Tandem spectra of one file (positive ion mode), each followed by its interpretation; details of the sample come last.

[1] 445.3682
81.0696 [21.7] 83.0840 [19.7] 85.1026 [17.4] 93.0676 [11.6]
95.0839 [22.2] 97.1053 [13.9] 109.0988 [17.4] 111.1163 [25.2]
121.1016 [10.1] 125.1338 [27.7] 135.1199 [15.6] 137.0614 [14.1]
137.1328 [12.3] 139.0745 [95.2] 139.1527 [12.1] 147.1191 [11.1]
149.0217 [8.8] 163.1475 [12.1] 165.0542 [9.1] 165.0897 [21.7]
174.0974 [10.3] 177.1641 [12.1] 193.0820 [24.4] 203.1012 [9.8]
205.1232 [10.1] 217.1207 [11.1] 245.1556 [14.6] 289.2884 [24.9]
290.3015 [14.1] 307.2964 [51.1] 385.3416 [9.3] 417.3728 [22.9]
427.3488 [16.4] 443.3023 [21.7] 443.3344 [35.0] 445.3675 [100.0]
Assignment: Ion formula probably C29H49O3+. tR 9.0 min.

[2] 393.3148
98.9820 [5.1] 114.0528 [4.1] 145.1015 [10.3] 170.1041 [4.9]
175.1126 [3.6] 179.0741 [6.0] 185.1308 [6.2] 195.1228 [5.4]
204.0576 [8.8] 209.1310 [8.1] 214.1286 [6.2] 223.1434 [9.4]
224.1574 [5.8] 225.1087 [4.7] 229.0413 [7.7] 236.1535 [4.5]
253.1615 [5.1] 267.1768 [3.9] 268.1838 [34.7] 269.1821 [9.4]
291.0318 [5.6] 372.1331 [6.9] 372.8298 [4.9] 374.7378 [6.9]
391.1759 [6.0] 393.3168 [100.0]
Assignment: Ion formula probably C28H41O+. This scan alone may not settle the call. tR 9.0 min.

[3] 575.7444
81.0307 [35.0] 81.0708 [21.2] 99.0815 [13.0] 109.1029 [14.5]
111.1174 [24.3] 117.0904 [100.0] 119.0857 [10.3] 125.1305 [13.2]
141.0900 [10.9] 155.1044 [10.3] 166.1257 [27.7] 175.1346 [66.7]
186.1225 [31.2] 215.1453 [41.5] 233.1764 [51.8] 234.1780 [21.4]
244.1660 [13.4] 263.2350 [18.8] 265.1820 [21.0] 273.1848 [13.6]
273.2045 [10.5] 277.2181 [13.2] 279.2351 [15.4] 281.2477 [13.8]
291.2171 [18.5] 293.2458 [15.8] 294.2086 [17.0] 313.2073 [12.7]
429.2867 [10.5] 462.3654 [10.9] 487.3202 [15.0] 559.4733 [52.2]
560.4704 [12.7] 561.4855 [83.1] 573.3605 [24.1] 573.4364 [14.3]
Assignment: Small ions: 119.0857 C9H11+, 117.0904 C6H13O2+. No confident formula. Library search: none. tR 9.0 min.

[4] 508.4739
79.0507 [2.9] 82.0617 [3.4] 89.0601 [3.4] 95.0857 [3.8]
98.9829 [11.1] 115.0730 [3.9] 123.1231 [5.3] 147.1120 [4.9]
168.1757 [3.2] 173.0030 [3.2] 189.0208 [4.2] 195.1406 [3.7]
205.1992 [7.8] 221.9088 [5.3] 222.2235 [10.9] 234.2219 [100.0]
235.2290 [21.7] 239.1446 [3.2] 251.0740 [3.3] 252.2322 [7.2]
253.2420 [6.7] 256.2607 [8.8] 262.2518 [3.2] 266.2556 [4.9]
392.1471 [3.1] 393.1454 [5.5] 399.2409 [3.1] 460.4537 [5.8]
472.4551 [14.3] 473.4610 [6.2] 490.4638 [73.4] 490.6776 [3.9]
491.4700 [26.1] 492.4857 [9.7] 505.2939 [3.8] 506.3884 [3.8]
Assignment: Probably Cer 32:2;O2, C32H61NO3, as [M+H]+. Confidence 0.75. tR 9.0 min.
Peak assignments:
- m/z 252.2322 C16H30NO+
- m/z 234.2219 C16H28N+

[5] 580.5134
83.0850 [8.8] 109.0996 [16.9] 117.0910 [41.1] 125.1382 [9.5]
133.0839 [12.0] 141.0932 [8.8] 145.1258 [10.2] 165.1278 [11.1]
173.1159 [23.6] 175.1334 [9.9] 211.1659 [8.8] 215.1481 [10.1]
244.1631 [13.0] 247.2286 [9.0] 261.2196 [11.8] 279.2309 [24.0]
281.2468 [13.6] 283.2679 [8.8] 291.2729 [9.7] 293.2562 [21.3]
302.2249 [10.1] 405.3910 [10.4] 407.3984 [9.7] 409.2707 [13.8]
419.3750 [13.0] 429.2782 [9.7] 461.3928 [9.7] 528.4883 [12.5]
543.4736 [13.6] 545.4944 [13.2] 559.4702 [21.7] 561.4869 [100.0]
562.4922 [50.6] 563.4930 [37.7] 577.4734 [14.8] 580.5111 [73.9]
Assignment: Small ions: 165.1278 C11H17O+, 117.0910 C6H13O2+, 83.0850 C6H11+. No confident formula. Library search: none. tR 9.0 min.

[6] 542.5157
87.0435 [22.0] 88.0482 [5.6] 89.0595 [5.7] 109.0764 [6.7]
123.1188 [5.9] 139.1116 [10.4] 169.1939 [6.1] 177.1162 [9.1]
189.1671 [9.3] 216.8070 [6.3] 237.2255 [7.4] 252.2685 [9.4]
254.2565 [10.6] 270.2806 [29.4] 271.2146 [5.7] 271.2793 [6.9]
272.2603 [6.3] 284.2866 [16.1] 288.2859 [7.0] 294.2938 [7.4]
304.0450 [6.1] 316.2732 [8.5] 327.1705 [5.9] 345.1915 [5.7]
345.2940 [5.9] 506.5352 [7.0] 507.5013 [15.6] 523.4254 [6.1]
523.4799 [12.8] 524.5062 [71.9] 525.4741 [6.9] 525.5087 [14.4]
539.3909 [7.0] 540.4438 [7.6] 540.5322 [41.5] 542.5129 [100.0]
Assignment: The ion is C33H68NO4+. This scan alone may not settle the call. tR 9.0 min.

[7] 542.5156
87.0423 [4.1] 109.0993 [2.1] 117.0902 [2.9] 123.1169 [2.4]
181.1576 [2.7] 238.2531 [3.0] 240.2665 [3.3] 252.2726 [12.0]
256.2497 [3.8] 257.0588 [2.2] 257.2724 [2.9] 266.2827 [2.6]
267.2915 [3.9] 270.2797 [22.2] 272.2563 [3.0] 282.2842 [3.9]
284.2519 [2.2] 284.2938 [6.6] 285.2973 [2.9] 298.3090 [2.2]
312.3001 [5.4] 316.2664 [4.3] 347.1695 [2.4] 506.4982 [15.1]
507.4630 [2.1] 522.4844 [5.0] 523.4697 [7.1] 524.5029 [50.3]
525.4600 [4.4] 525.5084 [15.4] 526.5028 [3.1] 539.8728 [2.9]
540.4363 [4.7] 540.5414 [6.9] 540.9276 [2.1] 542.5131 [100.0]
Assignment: C33H68NO4+; most likely C33H67NO4 as [M+H]+. No structure assigned. Likely class: Sphingolipids. Confidence 0.81. tR 9.1 min.
Peak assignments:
- m/z 542.5131 precursor
- m/z 524.5029 C33H66NO3+ (loss of H2O)
- m/z 298.3090 C19H40NO+
- m/z 284.2938 C18H38NO+
- m/z 270.2797 C17H36NO+
- m/z 238.2531 C16H32N+
- m/z 181.1576 C12H21O+
- m/z 123.1169 C9H15+
- m/z 117.0902 C6H13O2+

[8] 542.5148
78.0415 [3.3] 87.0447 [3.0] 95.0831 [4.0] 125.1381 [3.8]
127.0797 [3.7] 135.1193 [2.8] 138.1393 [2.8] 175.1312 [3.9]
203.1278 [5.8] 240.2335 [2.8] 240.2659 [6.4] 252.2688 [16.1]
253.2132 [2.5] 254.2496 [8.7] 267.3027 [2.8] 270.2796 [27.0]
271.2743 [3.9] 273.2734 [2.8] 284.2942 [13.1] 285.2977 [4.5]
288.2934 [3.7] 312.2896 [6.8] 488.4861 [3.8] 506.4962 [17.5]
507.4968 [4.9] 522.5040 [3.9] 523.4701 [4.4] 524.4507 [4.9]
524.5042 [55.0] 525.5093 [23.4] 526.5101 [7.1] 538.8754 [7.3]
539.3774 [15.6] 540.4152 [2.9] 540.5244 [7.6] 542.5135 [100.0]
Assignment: C33H68NO4+; most likely C33H67NO4 as [M+H]+. No structure assigned. This scan alone may not settle the call. Confidence 0.76. tR 9.1 min.
Peak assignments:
- m/z 542.5135 precursor
- m/z 524.5042 C33H66NO3+ (loss of H2O)
- m/z 312.2896 C19H38NO2+
- m/z 284.2942 C18H38NO+
- m/z 270.2796 C17H36NO+
- m/z 252.2688 C17H34N+
- m/z 203.1278 C10H19O4+
- m/z 87.0447 C4H7O2+

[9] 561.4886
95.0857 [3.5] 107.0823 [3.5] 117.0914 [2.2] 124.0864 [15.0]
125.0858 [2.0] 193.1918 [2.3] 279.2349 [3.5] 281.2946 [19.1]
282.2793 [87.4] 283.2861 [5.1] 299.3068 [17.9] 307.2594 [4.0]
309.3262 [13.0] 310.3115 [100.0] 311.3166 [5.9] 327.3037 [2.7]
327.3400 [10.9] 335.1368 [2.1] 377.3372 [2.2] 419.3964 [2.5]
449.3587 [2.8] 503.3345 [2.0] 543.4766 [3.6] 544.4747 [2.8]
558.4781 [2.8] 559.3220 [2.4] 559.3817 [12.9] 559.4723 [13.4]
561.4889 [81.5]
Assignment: Ion formula probably C36H65O4+. This scan alone may not settle the call. Much of the strong signal is not assigned to this ion. tR 9.1 min.

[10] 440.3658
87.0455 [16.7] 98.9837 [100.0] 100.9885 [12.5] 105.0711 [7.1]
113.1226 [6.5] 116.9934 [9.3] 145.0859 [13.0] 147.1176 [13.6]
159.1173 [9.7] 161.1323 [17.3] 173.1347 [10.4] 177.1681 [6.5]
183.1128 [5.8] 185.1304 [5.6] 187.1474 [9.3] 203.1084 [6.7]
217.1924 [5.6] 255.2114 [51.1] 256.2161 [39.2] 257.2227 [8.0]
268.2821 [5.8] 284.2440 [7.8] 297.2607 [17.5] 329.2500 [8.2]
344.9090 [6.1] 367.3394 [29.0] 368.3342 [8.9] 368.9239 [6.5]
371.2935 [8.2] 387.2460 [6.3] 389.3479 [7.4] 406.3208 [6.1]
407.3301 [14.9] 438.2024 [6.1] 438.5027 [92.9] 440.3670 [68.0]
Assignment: Small ions: 161.1323 C12H17+, 145.0859 C7H13O3+. No confident formula. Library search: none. tR 9.1 min.

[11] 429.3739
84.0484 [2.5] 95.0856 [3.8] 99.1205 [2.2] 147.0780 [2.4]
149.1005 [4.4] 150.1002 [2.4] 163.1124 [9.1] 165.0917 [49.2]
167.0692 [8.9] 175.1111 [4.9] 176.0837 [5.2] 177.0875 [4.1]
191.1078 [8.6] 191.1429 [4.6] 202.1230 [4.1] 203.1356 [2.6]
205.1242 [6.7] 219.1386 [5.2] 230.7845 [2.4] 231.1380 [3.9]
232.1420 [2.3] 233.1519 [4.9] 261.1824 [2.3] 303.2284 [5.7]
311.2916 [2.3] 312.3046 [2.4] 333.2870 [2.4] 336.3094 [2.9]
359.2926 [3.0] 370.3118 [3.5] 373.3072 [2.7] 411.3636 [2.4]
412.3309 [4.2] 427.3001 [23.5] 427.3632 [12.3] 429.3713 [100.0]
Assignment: The ion is C29H49O2+. This scan alone may not settle the call. Confidence 0.98. tR 9.1 min.
Peak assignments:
- m/z 429.3713 precursor
- m/z 231.1380 C15H19O2+
- m/z 219.1386 C14H19O2+
- m/z 191.1429 C13H19O+
- m/z 176.0837 C11H12O2+•
- m/z 175.1111 C12H15O+
- m/z 165.0917 C10H13O2+
- m/z 163.1124 C11H15O+
- m/z 95.0856 C7H11+

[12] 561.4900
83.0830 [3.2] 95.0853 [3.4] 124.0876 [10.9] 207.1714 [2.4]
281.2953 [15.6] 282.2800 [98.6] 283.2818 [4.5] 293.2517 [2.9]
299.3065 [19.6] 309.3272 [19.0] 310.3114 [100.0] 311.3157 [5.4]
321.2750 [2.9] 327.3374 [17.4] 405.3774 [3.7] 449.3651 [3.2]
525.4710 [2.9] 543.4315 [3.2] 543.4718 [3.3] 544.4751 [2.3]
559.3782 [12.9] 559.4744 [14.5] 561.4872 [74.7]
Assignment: Ion formula probably C36H65O4+. This scan alone may not settle the call. Much of the strong signal is not assigned to this ion. tR 9.1 min.

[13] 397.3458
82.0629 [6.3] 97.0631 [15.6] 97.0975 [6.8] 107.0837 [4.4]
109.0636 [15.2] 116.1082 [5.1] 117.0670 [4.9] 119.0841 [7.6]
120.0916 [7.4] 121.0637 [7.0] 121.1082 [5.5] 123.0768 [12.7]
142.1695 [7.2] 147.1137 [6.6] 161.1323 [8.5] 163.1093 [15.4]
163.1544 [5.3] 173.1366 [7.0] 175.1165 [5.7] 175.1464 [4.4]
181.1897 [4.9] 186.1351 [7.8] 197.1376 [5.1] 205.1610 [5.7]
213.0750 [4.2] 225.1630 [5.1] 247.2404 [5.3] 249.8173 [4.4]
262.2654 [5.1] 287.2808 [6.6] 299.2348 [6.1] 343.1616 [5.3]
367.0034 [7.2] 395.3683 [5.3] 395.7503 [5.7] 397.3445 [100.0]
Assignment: Ion formula probably C28H45O+. This scan alone may not settle the call. tR 9.1 min.

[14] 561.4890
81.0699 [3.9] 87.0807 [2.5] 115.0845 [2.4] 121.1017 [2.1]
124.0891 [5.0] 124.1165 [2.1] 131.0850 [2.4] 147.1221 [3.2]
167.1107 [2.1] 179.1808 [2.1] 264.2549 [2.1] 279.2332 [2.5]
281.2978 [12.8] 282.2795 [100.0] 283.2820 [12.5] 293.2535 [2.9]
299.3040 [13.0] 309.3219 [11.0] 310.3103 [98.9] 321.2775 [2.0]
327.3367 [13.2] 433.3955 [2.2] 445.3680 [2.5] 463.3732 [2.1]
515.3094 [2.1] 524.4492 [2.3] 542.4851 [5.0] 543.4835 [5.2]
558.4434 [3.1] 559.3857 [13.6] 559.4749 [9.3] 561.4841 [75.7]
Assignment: Ion formula probably C36H65O4+. This scan alone may not settle the call. tR 9.1 min.

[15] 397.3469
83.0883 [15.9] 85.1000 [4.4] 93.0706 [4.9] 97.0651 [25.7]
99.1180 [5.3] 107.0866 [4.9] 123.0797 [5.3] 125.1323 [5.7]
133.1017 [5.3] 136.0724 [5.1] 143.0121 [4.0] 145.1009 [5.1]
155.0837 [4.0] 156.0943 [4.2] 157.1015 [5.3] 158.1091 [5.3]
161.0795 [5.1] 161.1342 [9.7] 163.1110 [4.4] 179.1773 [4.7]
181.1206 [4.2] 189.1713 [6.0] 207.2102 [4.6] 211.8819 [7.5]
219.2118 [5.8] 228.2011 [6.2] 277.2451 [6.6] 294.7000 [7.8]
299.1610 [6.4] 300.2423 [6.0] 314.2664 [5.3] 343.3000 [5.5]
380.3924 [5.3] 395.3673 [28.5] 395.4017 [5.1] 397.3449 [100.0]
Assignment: Ion formula probably C28H45O+. This scan alone may not settle the call. tR 9.1 min.

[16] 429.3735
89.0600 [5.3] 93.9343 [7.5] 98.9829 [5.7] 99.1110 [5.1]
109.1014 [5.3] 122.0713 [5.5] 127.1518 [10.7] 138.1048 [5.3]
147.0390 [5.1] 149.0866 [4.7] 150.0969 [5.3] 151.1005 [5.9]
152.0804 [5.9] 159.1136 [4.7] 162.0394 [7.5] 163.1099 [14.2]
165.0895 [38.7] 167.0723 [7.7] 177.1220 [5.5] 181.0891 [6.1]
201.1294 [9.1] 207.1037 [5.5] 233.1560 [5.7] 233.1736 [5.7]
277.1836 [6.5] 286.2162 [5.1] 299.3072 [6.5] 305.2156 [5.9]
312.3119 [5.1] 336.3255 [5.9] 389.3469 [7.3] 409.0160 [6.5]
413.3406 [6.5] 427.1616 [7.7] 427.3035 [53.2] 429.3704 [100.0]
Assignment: The ion is C29H49O2+. This scan alone may not settle the call. tR 9.1 min.

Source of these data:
Organism: Homo sapiens
Instrument: maXis impact HD
Extract: 90% ethanol-water
Method: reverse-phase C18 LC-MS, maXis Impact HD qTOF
Material: stool (fecal swab)
Title: American Gut Phase 1 - Metabolomics
Tags: human, stool, fecal, metabolome
MassIVE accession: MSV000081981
